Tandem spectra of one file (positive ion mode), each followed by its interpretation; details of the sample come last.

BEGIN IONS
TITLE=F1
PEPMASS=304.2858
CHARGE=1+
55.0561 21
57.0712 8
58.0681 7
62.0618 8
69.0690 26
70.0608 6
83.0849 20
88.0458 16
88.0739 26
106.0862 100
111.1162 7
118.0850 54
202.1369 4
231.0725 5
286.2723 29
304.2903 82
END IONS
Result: Losses from the precursor: H2O to 286.2723. Candidate ion formulas, none certain: C17H38NO3+ 0.87. If right, neutral C17H37NO3, [M+H]+. Under C17H38NO3+: main product ions: 286.2723 C17H36NO2+, 118.0850 C5H12NO2+, 111.1162 C8H15+, 106.0862 C4H12NO2+, 83.0849 C6H11+, 69.0690 C5H9+. It comes off at 22.1 min.

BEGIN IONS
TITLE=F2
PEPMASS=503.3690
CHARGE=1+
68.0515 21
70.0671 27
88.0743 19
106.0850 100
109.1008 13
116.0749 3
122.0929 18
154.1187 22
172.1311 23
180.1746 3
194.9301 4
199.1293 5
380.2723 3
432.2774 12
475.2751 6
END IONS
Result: Low-mass fragments fit 109.1008 C8H13+, 106.0850 C4H12NO2+, 88.0743 C4H10NO+. It comes off at 21.5 min.

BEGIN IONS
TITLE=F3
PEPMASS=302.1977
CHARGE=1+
57.0664 20
67.0527 29
71.0871 15
79.0531 16 C6H7+
81.0689 52 C6H9+
83.0854 18 C6H11+
95.0834 13
97.0647 17 C6H9O+
97.0969 22
99.0812 15 C6H11O+
114.0892 46
121.0982 20
131.0796 27
163.1491 38
173.1273 13
175.1494 12
180.1747 100 C12H22N+
181.1515 18
191.1414 12 C13H19O+
197.1893 18 C13H25O+
208.1680 68 C13H22NO+
226.1812 40 C13H24NO2+
END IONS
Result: The ion is C15H28NO5+. A better scan would help confirm this. It comes off at 21.6 min.
Candidates for C15H27NO5 [M+H]+, with the chance of each: O=C(O)CCCCCCCCCCCC(=O)NCC(=O)O (in silico), p=0.17; other, p=0.83

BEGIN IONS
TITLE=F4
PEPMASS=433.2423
55.0168 19 C3H3O+
55.0512 10
67.0539 100 C5H7+
79.0494 19
83.0487 13 C5H7O+
83.0907 5
97.1002 34 C7H13+
107.0813 24
109.0956 20
125.0953 66 C8H13O+
135.0842 11
136.0388 7
171.1070 28
227.1294 40
245.1289 37
END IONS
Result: Ion formula probably C21H37O9+. A better scan would help confirm this. It comes off at 21.8 min.

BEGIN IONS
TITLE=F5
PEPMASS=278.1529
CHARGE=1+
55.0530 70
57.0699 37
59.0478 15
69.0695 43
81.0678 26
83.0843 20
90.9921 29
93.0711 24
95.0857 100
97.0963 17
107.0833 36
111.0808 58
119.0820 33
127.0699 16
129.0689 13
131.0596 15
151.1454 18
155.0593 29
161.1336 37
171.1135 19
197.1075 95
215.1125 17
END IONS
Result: Low-mass fragments fit 95.0857 C7H11+, 83.0843 C6H11+, 69.0695 C5H9+, 59.0478 C3H7O+, 57.0699 C4H9+, 55.0530 C4H7+. Candidate ion formulas, none certain: C12H25NO4P+ 0.24. It comes off at 22.0 min.

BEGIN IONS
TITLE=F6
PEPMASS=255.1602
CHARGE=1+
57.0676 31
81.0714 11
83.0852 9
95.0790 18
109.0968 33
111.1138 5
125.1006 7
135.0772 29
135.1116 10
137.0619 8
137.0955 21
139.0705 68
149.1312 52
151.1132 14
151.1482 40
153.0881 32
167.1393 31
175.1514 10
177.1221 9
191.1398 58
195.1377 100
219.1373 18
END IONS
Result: Ion formula probably C14H23O4+. A better scan would help confirm this. Much of the strong signal is not assigned to this ion. It comes off at 22.1 min.

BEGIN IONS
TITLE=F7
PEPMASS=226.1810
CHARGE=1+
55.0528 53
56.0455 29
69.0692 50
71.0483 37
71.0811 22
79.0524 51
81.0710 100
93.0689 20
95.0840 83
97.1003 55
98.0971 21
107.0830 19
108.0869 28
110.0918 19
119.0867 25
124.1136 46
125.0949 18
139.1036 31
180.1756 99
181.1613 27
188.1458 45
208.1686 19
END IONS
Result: The ion is C13H24NO2+. Possibly formed in the source. It comes off at 21.6 min.

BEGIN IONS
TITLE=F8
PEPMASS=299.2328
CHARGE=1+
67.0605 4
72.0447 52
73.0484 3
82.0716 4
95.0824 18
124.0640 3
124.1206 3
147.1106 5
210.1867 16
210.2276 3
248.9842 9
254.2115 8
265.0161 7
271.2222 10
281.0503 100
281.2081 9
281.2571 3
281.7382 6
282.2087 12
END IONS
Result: Ion formula probably C16H31N2O3+. A better scan would help confirm this. Much of the strong signal is not assigned to this ion. It comes off at 21.5 min.

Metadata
Mass spectrometer: 6530A Q-TOF LC/MS
Run type: pooled QC
Title: Vibrio cholerae in planktonic and biofilm growth modes exposed to Ag nanoparticles
Tags: vibrio cholerae, silver nanoparticles, planktonic, biofilm
